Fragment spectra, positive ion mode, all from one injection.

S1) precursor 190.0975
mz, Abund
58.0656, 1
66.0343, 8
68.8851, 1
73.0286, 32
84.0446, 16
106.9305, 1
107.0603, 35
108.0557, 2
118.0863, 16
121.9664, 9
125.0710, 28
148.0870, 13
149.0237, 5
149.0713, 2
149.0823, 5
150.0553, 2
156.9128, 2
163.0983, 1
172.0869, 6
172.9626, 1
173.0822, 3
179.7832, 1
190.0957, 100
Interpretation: Neutral losses: H2O to 172.0869, C2H2O to 148.0870. Observed at 336 s.

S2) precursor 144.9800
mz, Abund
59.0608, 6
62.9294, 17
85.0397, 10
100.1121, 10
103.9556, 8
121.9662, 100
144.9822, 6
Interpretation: Likely inorganic or metal-containing ion. A better scan would help confirm this. Confidence 0.78. Observed at 337 s.

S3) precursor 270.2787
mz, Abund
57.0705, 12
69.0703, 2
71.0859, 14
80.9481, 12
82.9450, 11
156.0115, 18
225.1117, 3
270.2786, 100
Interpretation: Best ion formula, uncertain: C17H36NO+. Observed at 338 s.

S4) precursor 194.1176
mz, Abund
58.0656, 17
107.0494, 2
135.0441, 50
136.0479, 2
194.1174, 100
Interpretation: Likely formula C11H16NO2 ([M]+, ion C11H16NO2+). Confidence 0.88. Observed at 339 s.
Possible structures for C11H16NO2 [M]+ (probability): (4-carboxyphenyl)methyl-trimethylazanium, C[N+](C)(C)Cc1ccc(C(=O)O)cc1: 57% | (3-carboxyphenyl)methyl-trimethylazanium, C[N+](C)(C)Cc1cccc(C(=O)O)c1: 6% | other: 37%
Peak formulas, by exact mass: 58.0656 C3H8N+ loss of C8H8O2 | 107.0494 C7H7O+ loss of C4H9NO | 135.0441 C8H7O2+ loss of C3H9N | 194.1174 precursor

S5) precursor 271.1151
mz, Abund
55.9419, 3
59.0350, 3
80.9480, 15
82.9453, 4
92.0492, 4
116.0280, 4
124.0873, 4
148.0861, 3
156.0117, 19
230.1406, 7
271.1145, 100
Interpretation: Likely inorganic or metal-containing ion. A better scan would help confirm this. Confidence 0.77. Observed at 341 s.

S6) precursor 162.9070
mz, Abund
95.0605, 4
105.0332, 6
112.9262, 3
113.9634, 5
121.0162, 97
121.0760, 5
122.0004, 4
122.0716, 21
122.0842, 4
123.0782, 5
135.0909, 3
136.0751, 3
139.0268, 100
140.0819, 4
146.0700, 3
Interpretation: Unknown. Observed at 343 s.

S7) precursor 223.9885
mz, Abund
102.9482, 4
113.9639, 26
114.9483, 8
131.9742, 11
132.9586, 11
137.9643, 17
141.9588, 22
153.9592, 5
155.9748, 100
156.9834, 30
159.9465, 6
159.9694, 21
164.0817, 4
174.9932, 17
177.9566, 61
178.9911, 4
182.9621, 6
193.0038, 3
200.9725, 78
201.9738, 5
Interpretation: Likely inorganic or metal-containing ion. Confidence 0.80. Observed at 344 s.

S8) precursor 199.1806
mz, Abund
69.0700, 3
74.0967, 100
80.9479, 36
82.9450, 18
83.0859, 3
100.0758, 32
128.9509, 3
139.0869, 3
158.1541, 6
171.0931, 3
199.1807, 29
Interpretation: Likely formula C11H22N2O ([M+H]+, ion C11H23N2O+). Confidence 0.83. Observed at 346 s.
Possible structures for C11H22N2O [M+H]+ (probability): 3-cyclohexyl-1,1-diethylurea, CCN(CC)C(=O)NC1CCCCC1: 34% | other: 66%
Peak formulas, by exact mass: 74.0967 C4H12N+ loss of C7H11NO | 100.0758 C5H10NO+ loss of C6H13N | 158.1541 C9H20NO+ loss of C2H3N | 199.1807 precursor

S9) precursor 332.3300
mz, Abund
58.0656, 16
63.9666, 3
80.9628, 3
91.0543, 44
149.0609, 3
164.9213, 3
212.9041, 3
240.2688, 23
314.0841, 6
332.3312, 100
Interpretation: [M]+ of C23H42N; probably Benzyl-dimethyl-tetradecylammonium, CCCCCCCCCCCCCC[N+](C)(C)Cc1ccccc1 or a near isomer. Confidence 0.84. Observed at 347 s.
Possible structures for C23H42N [M]+ (probability): Benzyl-dimethyl-tetradecylammonium, CCCCCCCCCCCCCC[N+](C)(C)Cc1ccccc1: 84% | other: 16%
Peak formulas, by exact mass: 58.0656 C3H8N+ | 91.0543 C7H7+ | 240.2688 C16H34N+ loss of C7H8 | 332.3312 precursor

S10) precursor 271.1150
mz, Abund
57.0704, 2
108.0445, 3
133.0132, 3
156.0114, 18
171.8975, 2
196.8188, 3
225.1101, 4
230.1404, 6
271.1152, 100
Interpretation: Likely inorganic or metal-containing ion. A better scan would help confirm this. Confidence 0.78. Observed at 351 s.

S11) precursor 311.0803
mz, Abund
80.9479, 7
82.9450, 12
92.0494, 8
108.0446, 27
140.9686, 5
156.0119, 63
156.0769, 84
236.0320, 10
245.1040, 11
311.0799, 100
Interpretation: [M+H]+ of C12H14N4O4S, probably Sulfadimethoxine, COc1cc(NS(=O)(=O)c2ccc(N)cc2)nc(OC)n1. Likely class: Benzene and substituted derivatives. Confidence 0.77. Observed at 353 s.
Possible structures for C12H14N4O4S [M+H]+ (probability): Sulfadimethoxine, COc1cc(NS(=O)(=O)c2ccc(N)cc2)nc(OC)n1: 77% | sulphamoprine, COc1cc(OC)nc(NS(=O)(=O)c2ccc(N)cc2)n1: 9% | Sulfadoxine, COc1ncnc(NS(=O)(=O)c2ccc(N)cc2)c1OC: 5% | other: 9%
Peak formulas, by exact mass: 92.0494 C6H6N+ (piece *c1ccc(N)cc1) | 108.0446 C6H6NO+ | 156.0119 C6H6NO2S+ (piece *S(=O)(=O)c1ccc(N)cc1) | 156.0769 C6H10N3O2+ (piece *Nc1cc(OC)nc(OC)n1) | 245.1040 C12H13N4O2+ loss of H2O2S | 311.0799 precursor

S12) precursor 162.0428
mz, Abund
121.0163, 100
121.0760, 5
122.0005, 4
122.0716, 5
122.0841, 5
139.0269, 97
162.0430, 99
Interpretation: Reads as calcium adduct ion (CaC2H10N4O2+). Confidence 0.67. Observed at 354 s.

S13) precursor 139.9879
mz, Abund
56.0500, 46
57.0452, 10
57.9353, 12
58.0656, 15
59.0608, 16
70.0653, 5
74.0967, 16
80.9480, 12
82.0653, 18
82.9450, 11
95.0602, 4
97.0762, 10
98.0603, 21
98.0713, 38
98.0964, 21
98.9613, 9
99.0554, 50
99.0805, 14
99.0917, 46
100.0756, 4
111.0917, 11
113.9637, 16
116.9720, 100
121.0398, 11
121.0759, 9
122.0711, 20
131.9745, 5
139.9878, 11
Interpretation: Unassigned. Observed at 356 s.

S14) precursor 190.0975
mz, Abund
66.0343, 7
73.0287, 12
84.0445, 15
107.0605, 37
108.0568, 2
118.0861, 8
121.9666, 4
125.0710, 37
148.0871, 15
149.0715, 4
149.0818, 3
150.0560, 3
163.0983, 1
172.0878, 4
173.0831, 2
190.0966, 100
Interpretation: Likely formula C10H11N3O ([M+H]+, ion C10H12N3O+). Confidence 0.72. Observed at 356 s.
Possible structures for C10H11N3O [M+H]+ (probability): Cc1cc(C)n2c(=O)cc(C)nc2n1 (in silico): 12% | other: 88%
Peak formulas, by exact mass: 66.0343 C4H4N+ loss of C6H8N2O | 84.0445 C4H6NO+ loss of C6H6N2 | 107.0605 C6H7N2+ loss of C4H5NO | 125.0710 C6H9N2O+ loss of C4H3N | 148.0871 C8H10N3+ loss of C2H2O | 149.0715 C8H9N2O+ loss of C2H3N | 172.0878 C10H10N3+ loss of H2O | 190.0966 precursor

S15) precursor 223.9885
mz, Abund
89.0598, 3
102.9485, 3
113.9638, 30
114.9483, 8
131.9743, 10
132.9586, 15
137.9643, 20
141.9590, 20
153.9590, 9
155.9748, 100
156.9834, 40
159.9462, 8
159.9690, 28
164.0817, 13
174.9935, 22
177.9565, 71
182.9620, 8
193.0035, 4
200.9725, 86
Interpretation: Likely inorganic or metal-containing ion. Confidence 0.80. Observed at 356 s.

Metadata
MS platform: Q Exactive
Preparation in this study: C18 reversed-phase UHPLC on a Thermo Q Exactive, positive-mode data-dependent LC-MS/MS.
Material: standard mix
Method: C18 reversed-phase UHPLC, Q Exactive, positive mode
Run type: standard
Data set: EMP 500 Metabolomics
MassIVE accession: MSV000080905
